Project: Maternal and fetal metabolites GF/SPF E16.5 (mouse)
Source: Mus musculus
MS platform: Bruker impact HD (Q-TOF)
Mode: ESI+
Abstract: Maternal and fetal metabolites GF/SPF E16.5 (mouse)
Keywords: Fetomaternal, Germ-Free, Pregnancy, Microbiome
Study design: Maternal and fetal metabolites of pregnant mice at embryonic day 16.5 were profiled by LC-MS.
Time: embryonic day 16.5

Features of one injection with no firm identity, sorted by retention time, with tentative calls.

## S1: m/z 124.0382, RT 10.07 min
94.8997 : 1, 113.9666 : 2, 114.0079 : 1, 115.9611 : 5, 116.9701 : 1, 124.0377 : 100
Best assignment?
Composition C6H6NO2+; not identified further. This scan alone may not settle the call.

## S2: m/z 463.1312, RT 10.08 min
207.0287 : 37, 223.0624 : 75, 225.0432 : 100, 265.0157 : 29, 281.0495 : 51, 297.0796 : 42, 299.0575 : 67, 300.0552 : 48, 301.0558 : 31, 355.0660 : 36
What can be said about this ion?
No confident formula. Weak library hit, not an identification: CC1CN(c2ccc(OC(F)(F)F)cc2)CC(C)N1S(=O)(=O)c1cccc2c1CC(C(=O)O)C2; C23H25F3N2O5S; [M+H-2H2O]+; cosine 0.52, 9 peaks.

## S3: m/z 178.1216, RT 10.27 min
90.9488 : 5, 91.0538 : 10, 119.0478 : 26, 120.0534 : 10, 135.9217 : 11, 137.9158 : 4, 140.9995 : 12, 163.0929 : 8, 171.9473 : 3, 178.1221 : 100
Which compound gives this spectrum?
Best ion formula, uncertain: C11H16NO+.

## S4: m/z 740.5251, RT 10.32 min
265.2511 : 8 <C18H33O+>, 308.2987 : 9, 313.2719 : 9 <C19H37O3+>, 339.2889 : 9 <C21H39O3+>, 599.5029 : 45 <C39H67O4+ loss of C2H8NO4P>, 600.5050 : 17, 601.5186 : 5 <C39H69O4+ loss of C2H6NO4P>, 603.5370 : 100 <C39H71O4+ loss of C2H4NO4P>, 604.5421 : 24, 740.5270 : 27 <precursor>
Annotation?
Best ion formula, uncertain: C41H75NO8P+. Likely class: Glycerophospholipids. This scan alone may not settle the call. Estimated probability 0.89.

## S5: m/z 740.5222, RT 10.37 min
121.1027 : 7, 184.0727 : 10 <C5H15NO4P+>, 265.2519 : 8 <C18H33O+>, 308.3009 : 7, 313.2730 : 17 <C19H37O3+>, 599.5032 : 70 <C39H67O4+ loss of C2H8NO4P>, 600.5065 : 22, 603.5354 : 100 <C39H71O4+ loss of C2H4NO4P>, 604.5372 : 29, 740.5269 : 43 <precursor>
What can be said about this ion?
Best ion formula, uncertain: C41H75NO8P+. Likely class: Glycerophospholipids. Estimated probability 0.84.

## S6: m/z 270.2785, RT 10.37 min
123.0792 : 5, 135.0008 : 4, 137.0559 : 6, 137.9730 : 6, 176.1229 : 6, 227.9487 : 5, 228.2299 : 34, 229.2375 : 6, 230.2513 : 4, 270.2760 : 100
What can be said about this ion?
Losses from the precursor: C3H6 to 228.2299. Ranked ion formulas (unconfirmed): C17H36NO+, score 0.44. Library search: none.

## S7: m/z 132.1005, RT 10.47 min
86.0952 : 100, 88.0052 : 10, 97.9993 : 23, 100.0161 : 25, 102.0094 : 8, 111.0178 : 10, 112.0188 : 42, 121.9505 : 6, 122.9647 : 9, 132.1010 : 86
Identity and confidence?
Likely formula C6H13NO2 ([M+H]+, ion C6H14NO2+).

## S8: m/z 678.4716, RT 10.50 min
184.0721 : 100 <C5H15NO4P+>, 185.0757 : 5, 678.4716 : 41 <precursor>
What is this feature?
Probably PC 27:1;O, C35H68NO9P, as [M+H]+. Estimated probability 0.71.

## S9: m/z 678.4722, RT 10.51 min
124.9986 : 4 <C2H6O4P+>, 184.0715 : 100 <C5H15NO4P+>, 185.0763 : 4, 678.4700 : 96 <precursor>
Best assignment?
Likely formula C35H68NO9P ([M+H]+, ion C35H69NO9P+). Likely class: Glycerophospholipids. This scan alone may not settle the call. Estimated probability 0.74.

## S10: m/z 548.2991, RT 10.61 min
119.0849 : 100 <C9H11+>, 120.0883 : 10, 133.0646 : 18 <C9H9O+>, 135.0799 : 11 <C9H11O+>, 235.1513 : 6, 263.1298 : 18 <C18H17NO+•>, 397.1995 : 16 <C24H29O5+ loss of C9H13NO>, 411.1844 : 6, 531.2757 : 87 <C33H39O6+ loss of NH3>, 532.2820 : 22
Identity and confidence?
Likely formula C33H38O6 ([M+NH4]+, ion C33H42NO6+). Estimated probability 0.85.

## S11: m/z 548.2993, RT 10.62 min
119.0843 : 100 <C9H11+>, 120.0886 : 13, 133.0669 : 12, 263.1263 : 21 <C15H19O4+>, 397.2004 : 5 <C24H29O5+ loss of C9H13NO>, 453.9410 : 5, 526.4811 : 7, 531.2726 : 73 <C33H39O6+ loss of NH3>, 532.2759 : 19, 533.2669 : 8
Best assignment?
Likely formula C33H38O6 ([M+NH4]+, ion C33H42NO6+). This scan alone may not settle the call. Estimated probability 0.84.

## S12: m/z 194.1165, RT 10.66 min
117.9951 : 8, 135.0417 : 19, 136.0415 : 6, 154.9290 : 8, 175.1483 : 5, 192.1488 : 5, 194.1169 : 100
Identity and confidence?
Best ion formula, uncertain: C11H16NO2+. This scan alone may not settle the call.

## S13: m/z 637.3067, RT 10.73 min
117.0696 : 4 <C9H9+>, 147.1164 : 8 <C11H15+>, 239.0455 : 5 <C11H12O4P+>, 337.0203 : 23, 393.0894 : 14, 525.1809 : 16 <C25H35O8P2+ loss of C8H16>, 526.1825 : 5, 581.2411 : 58 <C29H43O8P2+ loss of C4H8>, 582.2473 : 16, 637.3029 : 100 <precursor>
Which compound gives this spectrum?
Best ion formula, uncertain: C33H51O8P2+. Estimated probability 0.58.
Possible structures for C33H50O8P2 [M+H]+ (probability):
CC(C)(C)c1ccc(OP2(=O)OCC3(CO2)COP(=O)(Oc2ccc(C(C)(C)C)cc2C(C)(C)C)OC3)c(C(C)(C)C)c1, p=0.45
something else, p=0.55

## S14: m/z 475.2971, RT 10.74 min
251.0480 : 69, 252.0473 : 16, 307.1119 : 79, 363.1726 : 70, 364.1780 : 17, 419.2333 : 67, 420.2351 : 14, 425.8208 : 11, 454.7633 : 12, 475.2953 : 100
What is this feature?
Best ion formula, uncertain: C28H44O4P+.

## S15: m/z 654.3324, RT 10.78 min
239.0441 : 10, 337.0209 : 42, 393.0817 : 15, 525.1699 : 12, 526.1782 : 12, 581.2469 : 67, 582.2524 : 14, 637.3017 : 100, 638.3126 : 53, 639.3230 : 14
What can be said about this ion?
Best ion formula, uncertain: C33H54NO8P2+. This spectrum alone may not be enough to confirm it.

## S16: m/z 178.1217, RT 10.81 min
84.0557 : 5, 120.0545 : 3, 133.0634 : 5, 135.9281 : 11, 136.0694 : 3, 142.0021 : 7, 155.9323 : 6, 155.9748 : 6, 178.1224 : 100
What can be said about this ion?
Composition C11H16NO+; not identified further. This scan alone may not settle the call.

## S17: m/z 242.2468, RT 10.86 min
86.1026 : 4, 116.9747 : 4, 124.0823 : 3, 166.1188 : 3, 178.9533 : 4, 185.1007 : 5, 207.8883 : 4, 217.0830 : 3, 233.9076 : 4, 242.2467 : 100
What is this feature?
Best ion formula, uncertain: C15H32NO+. This scan alone may not settle the call.

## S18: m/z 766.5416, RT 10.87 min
184.0723 : 100 <C5H15NO4P+>, 185.0752 : 7, 339.2921 : 9, 625.5181 : 52 <C41H69O4+ loss of C2H8NO4P>, 626.5214 : 15, 627.5328 : 18 <C41H71O4+ loss of C2H6NO4P>, 763.5935 : 11, 764.5081 : 7, 764.6083 : 6, 766.5406 : 43 <precursor>
What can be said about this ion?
Composition C43H77NO8P+; not identified further. Likely class: Glycerophospholipids. This scan alone may not settle the call. Estimated probability 0.95.

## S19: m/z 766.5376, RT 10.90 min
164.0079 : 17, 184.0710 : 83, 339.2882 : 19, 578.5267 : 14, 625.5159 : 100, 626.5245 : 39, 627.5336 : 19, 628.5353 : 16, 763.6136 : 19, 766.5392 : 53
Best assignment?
Composition C43H77NO8P+; not identified further.

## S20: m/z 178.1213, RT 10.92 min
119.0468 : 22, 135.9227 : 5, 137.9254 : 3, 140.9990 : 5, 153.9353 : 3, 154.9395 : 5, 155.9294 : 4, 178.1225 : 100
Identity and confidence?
Best ion formula, uncertain: C11H16NO+. This scan alone may not settle the call.

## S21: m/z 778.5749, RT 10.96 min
146.9833 : 13 <C4H4O4P+>, 184.0733 : 100 <C5H15NO4P+>, 292.3028 : 12, 361.2727 : 10 <C23H37O3+>, 389.3041 : 61 <C25H41O3+>, 390.2975 : 10 <C24H40NO3+>, 637.5529 : 17 <C43H73O3+ loss of C2H8NO4P>, 775.6093 : 11, 776.5504 : 21, 778.5756 : 49 <precursor>
Identity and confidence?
Best ion formula, uncertain: C45H81NO7P+. Likely class: Glycerophospholipids. Estimated probability 0.75.

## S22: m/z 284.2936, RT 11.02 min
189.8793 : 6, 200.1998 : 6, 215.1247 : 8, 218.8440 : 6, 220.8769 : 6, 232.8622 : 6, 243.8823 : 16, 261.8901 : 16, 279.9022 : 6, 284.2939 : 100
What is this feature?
Best ion formula, uncertain: C18H38NO+. This scan alone may not settle the call.

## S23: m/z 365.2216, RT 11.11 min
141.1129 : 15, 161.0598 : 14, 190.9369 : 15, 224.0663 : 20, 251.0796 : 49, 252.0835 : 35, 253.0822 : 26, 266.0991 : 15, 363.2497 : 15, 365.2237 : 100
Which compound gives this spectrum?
Best ion formula, uncertain: C23H29N2O2+.

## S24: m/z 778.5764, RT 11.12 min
146.9820 : 10, 184.0719 : 100 <C5H15NO4P+>, 339.2873 : 15 <C21H39O3+>, 385.2697 : 14, 389.3066 : 26, 390.2628 : 14 <C23H36NO4+>, 637.5508 : 19, 775.5532 : 10, 776.5585 : 11, 778.5764 : 49 <precursor>
Identity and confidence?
Best ion formula, uncertain: C45H81NO7P+. Likely class: Glycerophospholipids. Estimated probability 0.75.

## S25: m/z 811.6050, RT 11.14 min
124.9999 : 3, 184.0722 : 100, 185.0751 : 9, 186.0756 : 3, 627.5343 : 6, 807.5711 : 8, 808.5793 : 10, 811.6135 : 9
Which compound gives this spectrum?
Probably PC 38:4, C46H84NO8P, as [M+H]+. What was isolated is the M+1 isotope of that ion. Estimated probability 0.83.

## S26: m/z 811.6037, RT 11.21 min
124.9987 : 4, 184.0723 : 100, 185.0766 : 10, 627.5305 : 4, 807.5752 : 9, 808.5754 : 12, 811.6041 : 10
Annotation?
Probably PC 38:4, C46H84NO8P, as [M+H]+. What was isolated is the M+1 isotope of that ion. Estimated probability 0.83.

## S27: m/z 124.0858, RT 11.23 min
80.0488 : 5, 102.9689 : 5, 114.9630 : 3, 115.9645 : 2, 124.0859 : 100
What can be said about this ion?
Composition C6H10N3+; not identified further. This scan alone may not settle the call.

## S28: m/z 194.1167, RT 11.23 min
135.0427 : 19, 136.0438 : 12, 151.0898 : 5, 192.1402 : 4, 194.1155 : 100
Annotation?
Best ion formula, uncertain: C11H16NO2+.

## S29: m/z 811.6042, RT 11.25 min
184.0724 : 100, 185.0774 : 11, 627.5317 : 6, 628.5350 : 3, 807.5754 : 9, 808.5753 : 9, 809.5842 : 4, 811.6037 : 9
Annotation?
Probably PC 38:4, C46H84NO8P, as [M+H]+. What was isolated is the M+1 isotope of that ion. Estimated probability 0.85.

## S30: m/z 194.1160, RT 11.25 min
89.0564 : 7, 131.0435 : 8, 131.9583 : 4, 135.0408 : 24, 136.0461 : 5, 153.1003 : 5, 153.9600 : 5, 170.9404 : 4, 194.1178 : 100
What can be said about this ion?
Composition C11H16NO2+; not identified further. This scan alone may not settle the call.

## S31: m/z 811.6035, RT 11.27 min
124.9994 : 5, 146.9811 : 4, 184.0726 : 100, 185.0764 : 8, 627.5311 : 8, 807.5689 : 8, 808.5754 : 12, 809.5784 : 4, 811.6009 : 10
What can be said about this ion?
Probably PC 38:4, C46H84NO8P, as [M+H]+. What was isolated is the M+1 isotope of that ion. Estimated probability 0.77.

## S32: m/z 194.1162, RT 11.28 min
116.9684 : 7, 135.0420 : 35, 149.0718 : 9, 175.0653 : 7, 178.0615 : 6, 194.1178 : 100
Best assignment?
Composition C11H16NO2+; not identified further. This scan alone may not settle the call.

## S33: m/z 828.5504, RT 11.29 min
86.0959 : 4, 124.9987 : 5, 146.9797 : 6, 184.0724 : 100, 185.0776 : 4, 645.4950 : 6, 646.4864 : 4, 769.4764 : 9 <C43H71NaO8P+ loss of C3H9N>, 770.4862 : 7, 828.5473 : 35 <precursor>
What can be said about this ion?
Best ion formula, uncertain: C46H80NNaO8P+. Likely class: Glycerophospholipids. Estimated probability 0.89.

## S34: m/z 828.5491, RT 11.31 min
131.0859 : 4, 146.9805 : 5 <C2H5NaO4P+>, 184.0718 : 100, 549.4799 : 5, 645.4841 : 8, 646.4911 : 5, 769.4760 : 12 <C43H71NaO8P+ loss of C3H9N>, 770.4802 : 4, 826.5571 : 4, 828.5485 : 40 <precursor>
Which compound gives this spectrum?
Best ion formula, uncertain: C46H80NNaO8P+. Likely class: Glycerophospholipids. This scan alone may not settle the call. Estimated probability 0.88.
